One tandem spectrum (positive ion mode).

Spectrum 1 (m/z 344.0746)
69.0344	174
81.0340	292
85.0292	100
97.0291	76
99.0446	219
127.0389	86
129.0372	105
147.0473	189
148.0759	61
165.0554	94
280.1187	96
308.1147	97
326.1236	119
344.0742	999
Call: By mass alone: 99.0446 C5H7O2+, 97.0291 C5H5O2+, 85.0292 C4H5O2+, 81.0340 C5H5O+. Eluted at 31 s.

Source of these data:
Organism or sample type: Solanum tuberosum
MS platform: Orbitrap
Run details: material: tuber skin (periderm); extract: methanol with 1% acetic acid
